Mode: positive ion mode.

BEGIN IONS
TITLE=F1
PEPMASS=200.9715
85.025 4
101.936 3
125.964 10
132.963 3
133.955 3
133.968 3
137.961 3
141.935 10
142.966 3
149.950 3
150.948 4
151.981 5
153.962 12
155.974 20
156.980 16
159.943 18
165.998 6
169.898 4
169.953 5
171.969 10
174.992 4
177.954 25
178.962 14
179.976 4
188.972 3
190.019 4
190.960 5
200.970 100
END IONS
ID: Reads as inorganic or metal-containing ion. A better scan would help confirm this. Estimated probability 0.78. Elutes at 7.5 min.

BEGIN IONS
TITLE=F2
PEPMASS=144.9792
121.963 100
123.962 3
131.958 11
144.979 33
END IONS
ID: Reads as inorganic or metal-containing ion. A better scan would help confirm this. Estimated probability 0.74. Elutes at 7.5 min.

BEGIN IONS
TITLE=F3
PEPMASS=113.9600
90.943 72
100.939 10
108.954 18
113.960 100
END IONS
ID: Reads as inorganic or metal-containing ion. Estimated probability 0.80. Elutes at 7.6 min.

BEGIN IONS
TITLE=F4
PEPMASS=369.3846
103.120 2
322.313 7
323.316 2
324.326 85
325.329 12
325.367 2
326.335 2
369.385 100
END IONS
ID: [M+H]+ of C23H48N2O; probably Stearamidopropyl dimethylamine, CCCCCCCCCCCCCCCCCC(=O)NCCCN(C)C or a near isomer. Class: Fatty Acyls. A better scan would help confirm this. Estimated probability 0.76. Elutes at 7.5 min.
Peak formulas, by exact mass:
  m/z 369.385 C23H49N2O+ (precursor)
  m/z 324.326 C21H42NO+ (C2H7N lost)
Candidates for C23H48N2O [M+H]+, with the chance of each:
  76% Stearamidopropyl dimethylamine, CCCCCCCCCCCCCCCCCC(=O)NCCCN(C)C
  24% not listed

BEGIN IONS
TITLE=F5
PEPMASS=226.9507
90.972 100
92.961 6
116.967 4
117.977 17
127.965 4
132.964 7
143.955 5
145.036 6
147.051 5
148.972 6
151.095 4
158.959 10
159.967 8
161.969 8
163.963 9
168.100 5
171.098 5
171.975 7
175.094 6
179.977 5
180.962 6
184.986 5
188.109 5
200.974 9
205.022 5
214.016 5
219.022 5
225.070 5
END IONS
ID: Likely salt cluster ion: C3H3O6Na4+. A better scan would help confirm this. Estimated probability 0.95. Elutes at 7.5 min.

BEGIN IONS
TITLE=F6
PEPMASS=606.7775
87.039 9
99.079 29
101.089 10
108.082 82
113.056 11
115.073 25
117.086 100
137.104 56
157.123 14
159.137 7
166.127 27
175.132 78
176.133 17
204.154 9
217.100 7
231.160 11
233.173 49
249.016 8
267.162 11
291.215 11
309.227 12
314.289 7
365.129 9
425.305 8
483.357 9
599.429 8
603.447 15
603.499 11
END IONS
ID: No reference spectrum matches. No formula scored well. Small ions: 157.123 C9H17O2+, 108.082 C7H10N+. Elutes at 7.2 min.

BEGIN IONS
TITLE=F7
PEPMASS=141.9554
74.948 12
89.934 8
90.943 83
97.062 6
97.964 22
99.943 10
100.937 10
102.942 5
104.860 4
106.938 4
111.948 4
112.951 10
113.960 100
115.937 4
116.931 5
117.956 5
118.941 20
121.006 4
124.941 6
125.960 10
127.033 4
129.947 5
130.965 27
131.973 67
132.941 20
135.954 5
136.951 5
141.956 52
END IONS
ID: Reads as inorganic or metal-containing ion. Estimated probability 0.80. Elutes at 7.6 min.

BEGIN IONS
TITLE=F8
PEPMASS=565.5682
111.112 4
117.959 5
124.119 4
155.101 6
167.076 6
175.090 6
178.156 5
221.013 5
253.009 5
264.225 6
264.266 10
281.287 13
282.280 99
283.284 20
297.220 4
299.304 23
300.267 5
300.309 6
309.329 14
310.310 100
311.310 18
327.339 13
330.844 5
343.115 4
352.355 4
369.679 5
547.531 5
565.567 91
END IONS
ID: Tentatively N-[2-(hexadecanoylamino)ethyl]octadecanamide, CCCCCCCCCCCCCCCCCC(=O)NCCNC(=O)CCCCCCCCCCCCCCC or a related isomer (C36H72N2O2, [M+H]+). A better scan would help confirm this. Estimated probability 0.69. Elutes at 7.3 min.
Peak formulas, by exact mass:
  m/z 565.567 C36H73N2O2+ (precursor)
  m/z 352.355 C23H46NO+
  m/z 327.339 C20H43N2O+
  m/z 310.310 C20H40NO+
  m/z 300.267 C21H34N+
  m/z 299.304 C18H39N2O+
  m/z 282.280 C18H36NO+
  m/z 264.266 C18H34N+
Candidates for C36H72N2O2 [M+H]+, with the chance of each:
  69% N-[2-(hexadecanoylamino)ethyl]octadecanamide, CCCCCCCCCCCCCCCCCC(=O)NCCNC(=O)CCCCCCCCCCCCCCC
  31% not listed

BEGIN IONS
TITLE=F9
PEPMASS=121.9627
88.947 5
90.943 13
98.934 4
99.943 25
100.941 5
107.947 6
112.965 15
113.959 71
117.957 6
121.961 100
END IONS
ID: Reads as inorganic or metal-containing ion. Estimated probability 0.80. Elutes at 7.5 min.

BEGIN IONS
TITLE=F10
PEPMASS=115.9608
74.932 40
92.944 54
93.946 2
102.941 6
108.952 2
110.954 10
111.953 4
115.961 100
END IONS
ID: Reads as inorganic or metal-containing ion. Estimated probability 0.80. Elutes at 7.5 min.

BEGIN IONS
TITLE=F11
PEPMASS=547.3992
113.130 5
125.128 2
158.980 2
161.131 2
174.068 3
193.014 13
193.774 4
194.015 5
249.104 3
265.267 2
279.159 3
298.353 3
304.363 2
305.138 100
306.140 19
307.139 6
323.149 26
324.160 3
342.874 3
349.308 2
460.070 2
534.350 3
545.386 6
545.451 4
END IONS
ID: Likely formula C33H54O6 ([M+H]+, ion C33H55O6+). Class: Benzene and substituted derivatives. Estimated probability 0.93. Elutes at 7.2 min.
Peak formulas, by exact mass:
  m/z 323.149 C17H23O6+
  m/z 305.138 C17H21O5+
  m/z 193.014 C9H5O5+
Candidates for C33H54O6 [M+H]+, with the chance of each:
  30% Tris(2-ethylhexyl)trimellitate, CCCCC(CC)COC(=O)c1ccc(C(=O)OCC(CC)CCCC)c(C(=O)OCC(CC)CCCC)c1
  14% trioctyl benzene-1,2,4-tricarboxylate, CCCCCCCCOC(=O)c1ccc(C(=O)OCCCCCCCC)c(C(=O)OCCCCCCCC)c1
  9% tris(6-methylheptyl) benzene-1,2,4-tricarboxylate, CC(C)CCCCCOC(=O)c1ccc(C(=O)OCCCCCC(C)C)c(C(=O)OCCCCCC(C)C)c1
  4% trioctan-2-yl benzene-1,2,4-tricarboxylate, CCCCCCC(C)OC(=O)c1ccc(C(=O)OC(C)CCCCCC)c(C(=O)OC(C)CCCCCC)c1
  43% not listed

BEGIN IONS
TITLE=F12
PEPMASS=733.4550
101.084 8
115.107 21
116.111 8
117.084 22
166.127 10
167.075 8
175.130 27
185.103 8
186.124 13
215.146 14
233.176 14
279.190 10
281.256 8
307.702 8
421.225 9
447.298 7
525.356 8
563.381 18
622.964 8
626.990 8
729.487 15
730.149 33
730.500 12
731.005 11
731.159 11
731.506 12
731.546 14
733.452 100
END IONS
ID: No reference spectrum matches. No formula scored well. Elutes at 7.3 min.

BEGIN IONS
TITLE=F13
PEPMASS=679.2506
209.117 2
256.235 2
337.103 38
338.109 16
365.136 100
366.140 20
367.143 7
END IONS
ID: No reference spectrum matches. No formula scored well. Elutes at 7.4 min.

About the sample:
Species: Homo sapiens
Acquired on: maXis
Study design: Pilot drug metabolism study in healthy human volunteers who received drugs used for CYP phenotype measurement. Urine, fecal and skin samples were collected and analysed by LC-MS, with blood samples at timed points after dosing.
This injection: material: skin; clinical group: healthy
Study: DrugMetabolism
